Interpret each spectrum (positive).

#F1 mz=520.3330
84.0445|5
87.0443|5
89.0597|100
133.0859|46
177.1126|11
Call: [M+NH4]+ of C22H46O12; best candidate, uncertain: undecaethylene glycol, OCCOCCOCCOCCOCCOCCOCCOCCOCCOCCOCCO. Confidence 0.58. Elutes at 1.9 min.
Peaks:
- 177.1126 = C8H17O4+
- 133.0859 = C6H13O3+
- 89.0597 = C4H9O2+
- 87.0443 = C4H7O2+
Ranked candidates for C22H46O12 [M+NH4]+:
- undecaethylene glycol, OCCOCCOCCOCCOCCOCCOCCOCCOCCOCCOCCO: 0.58
- something else: 0.42

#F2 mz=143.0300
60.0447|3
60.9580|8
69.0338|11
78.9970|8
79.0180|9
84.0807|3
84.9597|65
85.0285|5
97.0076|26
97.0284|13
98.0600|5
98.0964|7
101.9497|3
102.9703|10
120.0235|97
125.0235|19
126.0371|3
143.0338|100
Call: Unknown. Elutes at 2.0 min.

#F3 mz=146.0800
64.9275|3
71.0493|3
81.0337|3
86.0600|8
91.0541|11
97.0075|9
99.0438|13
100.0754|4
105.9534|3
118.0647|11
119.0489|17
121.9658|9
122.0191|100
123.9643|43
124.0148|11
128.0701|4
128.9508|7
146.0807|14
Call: Tentative composition C6H12NO3+. Much of the strong signal is not assigned to this ion. Elutes at 2.0 min.

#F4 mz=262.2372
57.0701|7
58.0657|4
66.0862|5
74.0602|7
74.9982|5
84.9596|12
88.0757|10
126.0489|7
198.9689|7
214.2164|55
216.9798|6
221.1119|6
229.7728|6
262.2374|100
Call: Likely formula C14H31NO3 ([M+H]+, ion C14H32NO3+). Confidence 0.78. Elutes at 2.2 min.
Peaks:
- 262.2374 = C14H32NO3+ precursor
- 214.2164 = C13H28NO+ (loss of CH4O2)
- 88.0757 = C4H10NO+
- 74.0602 = C3H8NO+
- 58.0657 = C3H8N+
- 57.0701 = C4H9+

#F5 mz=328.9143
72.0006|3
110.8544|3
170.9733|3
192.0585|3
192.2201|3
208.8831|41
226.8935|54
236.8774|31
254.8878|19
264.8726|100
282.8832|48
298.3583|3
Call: Likely inorganic or metal-containing ion. Confidence 0.80. Elutes at 2.2 min.

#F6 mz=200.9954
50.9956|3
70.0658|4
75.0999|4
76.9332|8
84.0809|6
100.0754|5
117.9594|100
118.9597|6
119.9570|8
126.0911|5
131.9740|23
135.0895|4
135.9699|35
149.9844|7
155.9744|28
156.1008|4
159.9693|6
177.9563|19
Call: Likely inorganic or metal-containing ion. Confidence 0.80. Elutes at 2.2 min.

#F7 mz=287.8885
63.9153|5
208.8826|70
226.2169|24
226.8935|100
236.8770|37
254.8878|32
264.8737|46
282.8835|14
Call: Likely inorganic or metal-containing ion. Confidence 0.80. Elutes at 2.3 min.

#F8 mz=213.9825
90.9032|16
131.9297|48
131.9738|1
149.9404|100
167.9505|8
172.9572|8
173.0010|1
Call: Likely inorganic or metal-containing ion. Confidence 0.80. Elutes at 2.3 min.

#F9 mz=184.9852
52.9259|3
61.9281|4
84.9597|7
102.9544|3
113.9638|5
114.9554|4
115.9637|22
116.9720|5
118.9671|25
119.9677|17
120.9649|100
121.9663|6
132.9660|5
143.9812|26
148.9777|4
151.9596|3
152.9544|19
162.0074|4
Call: Likely inorganic or metal-containing ion. Confidence 0.80. Elutes at 2.3 min.

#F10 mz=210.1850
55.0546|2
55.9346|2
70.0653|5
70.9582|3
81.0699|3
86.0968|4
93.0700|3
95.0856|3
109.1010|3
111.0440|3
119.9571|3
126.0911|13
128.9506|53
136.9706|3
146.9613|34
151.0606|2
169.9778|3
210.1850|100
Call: Likely inorganic or metal-containing ion. Confidence 0.80. Elutes at 2.3 min.

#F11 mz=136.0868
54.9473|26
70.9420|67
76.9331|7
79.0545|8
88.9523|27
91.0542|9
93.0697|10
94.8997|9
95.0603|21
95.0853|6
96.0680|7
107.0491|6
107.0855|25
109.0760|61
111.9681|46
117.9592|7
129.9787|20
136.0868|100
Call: Composition C7H10N3+; not identified further. This scan alone may not settle the call. Elutes at 2.3 min.

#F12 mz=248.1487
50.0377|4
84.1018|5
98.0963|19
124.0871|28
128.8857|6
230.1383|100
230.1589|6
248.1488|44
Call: Formula candidates: C11H22NO5+ (score 0.87, explains 50%). If right, neutral C11H21NO5, [M+H]+. If C11H22NO5+: assigned ions: 230.1383 C11H20NO4+, 98.0963 C6H12N+. Mass differences fit H2O to 230.1383. Elutes at 2.4 min.

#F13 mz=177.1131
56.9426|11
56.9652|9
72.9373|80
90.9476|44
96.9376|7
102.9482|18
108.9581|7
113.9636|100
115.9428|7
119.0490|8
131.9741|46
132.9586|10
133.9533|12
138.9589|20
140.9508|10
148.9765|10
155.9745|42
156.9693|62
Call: Tentative composition C9H13N4+. This ion alone may not settle the call. Much of the strong signal is not assigned to this ion. Elutes at 2.4 min.

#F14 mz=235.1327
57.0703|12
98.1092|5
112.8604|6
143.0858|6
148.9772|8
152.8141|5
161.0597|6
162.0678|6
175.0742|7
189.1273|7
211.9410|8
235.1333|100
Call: [M+H]+ of C14H18O3; best candidate, uncertain: Stiripentol, CC(C)(C)C(O)C=Cc1ccc2c(c1)OCO2. Confidence 0.69. Elutes at 2.4 min.
Peaks:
- 235.1333 = C14H19O3+ precursor
- 189.1273 = C13H17O+ (loss of CH2O2)
- 162.0678 = C10H10O2+•
- 161.0597 = C10H9O2+ (loss of C4H10O)
- 143.0858 = C11H11+ (loss of C3H8O3)
- 57.0703 = C4H9+
Ranked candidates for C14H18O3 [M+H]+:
- Stiripentol, CC(C)(C)C(O)C=Cc1ccc2c(c1)OCO2: 0.69
- something else: 0.31

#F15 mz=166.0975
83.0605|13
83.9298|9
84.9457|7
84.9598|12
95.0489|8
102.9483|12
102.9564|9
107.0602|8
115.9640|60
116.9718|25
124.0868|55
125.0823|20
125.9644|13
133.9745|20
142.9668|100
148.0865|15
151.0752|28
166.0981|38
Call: Tentative composition C8H12N3O+. This scan alone may not settle the call. Much of the strong signal is not assigned to this ion. Elutes at 2.4 min.

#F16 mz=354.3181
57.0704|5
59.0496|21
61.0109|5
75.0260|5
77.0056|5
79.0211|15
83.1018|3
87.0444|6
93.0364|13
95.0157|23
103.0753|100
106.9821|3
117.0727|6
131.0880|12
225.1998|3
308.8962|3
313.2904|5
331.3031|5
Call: Small ions: 103.0753 C5H11O2+, 87.0444 C4H7O2+, 59.0496 C3H7O+. Elutes at 2.5 min.

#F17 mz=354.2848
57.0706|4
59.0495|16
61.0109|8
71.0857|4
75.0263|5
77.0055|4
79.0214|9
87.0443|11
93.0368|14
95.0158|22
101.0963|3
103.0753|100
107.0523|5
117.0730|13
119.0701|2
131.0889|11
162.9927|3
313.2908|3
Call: Small ions: 103.0753 C5H11O2+, 87.0443 C4H7O2+, 59.0495 C3H7O+. Elutes at 2.5 min.

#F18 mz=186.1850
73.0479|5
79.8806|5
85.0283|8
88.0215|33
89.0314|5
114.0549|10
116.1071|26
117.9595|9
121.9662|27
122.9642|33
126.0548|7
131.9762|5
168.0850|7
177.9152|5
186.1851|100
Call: Tentative composition C11H24NO+. Elutes at 2.5 min.

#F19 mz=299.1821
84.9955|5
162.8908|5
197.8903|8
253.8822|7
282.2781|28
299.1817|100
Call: Composition C14H28NaO5+; not identified further. This ion alone may not settle the call. Elutes at 2.5 min.

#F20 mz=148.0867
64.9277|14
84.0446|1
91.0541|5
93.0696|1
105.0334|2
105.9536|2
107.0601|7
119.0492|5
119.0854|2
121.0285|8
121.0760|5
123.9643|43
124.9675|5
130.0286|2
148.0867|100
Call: Likely formula C8H9N3 ([M+H]+, ion C8H10N3+). Elutes at 2.5 min.

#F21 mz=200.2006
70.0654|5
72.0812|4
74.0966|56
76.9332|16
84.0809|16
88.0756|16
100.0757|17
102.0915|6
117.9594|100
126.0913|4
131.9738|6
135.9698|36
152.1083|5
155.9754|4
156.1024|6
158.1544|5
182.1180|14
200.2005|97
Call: Likely formula C12H25NO ([M+H]+, ion C12H26NO+). Elutes at 2.5 min.

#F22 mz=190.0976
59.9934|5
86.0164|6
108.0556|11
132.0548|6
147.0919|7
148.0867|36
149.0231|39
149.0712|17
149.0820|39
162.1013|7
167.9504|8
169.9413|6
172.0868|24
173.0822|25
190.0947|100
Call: Mass differences fit H2O to 172.0868, C2H2O to 148.0867, HNCO to 147.0919. Small ions: 172.0868 C10H10N3+, 149.0820 C7H9N4+, 148.0867 C8H10N3+, 147.0919 C9H11N2+, 132.0548 C7H6N3+, 108.0556 C5H6N3+. Elutes at 2.5 min.

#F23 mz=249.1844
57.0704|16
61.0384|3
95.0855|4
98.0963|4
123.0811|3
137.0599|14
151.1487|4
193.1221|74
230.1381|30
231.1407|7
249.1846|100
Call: [M+H]+ of C16H24O2; best candidate, uncertain: 3',5'-Bis(tert-butyl)-4'-hydroxyacetophenone, CC(=O)c1cc(C(C)(C)C)c(O)c(C(C)(C)C)c1. Confidence 0.54. Elutes at 2.6 min.
Peaks:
- 249.1846 = C16H25O2+ precursor
- 193.1221 = C12H17O2+ (loss of C4H8)
- 151.1487 = C11H19+ (loss of C5H6O2)
- 137.0599 = C8H9O2+
- 123.0811 = C8H11O+
- 95.0855 = C7H11+
- 57.0704 = C4H9+
Ranked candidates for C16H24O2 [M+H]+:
- 3',5'-Bis(tert-butyl)-4'-hydroxyacetophenone, CC(=O)c1cc(C(C)(C)C)c(O)c(C(C)(C)C)c1: 0.54
- something else: 0.46

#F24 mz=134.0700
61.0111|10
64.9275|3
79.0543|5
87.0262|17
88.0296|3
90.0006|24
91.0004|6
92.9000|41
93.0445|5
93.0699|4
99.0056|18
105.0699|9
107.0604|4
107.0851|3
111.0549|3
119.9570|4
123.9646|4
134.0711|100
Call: Small ions: 107.0604 C6H7N2+, 93.0445 C5H5N2+, 79.0543 C6H7+. Elutes at 2.6 min.

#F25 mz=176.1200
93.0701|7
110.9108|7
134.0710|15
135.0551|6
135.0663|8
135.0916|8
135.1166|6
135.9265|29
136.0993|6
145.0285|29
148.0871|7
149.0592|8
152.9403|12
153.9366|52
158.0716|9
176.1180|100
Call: Small ions: 135.1166 C10H15+, 135.0916 C8H11N2+, 93.0701 C7H9+. Elutes at 2.6 min.

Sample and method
Acquired on: Q Exactive
Method: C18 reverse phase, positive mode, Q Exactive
Run type: blank
Project: ONR Primary - Stool
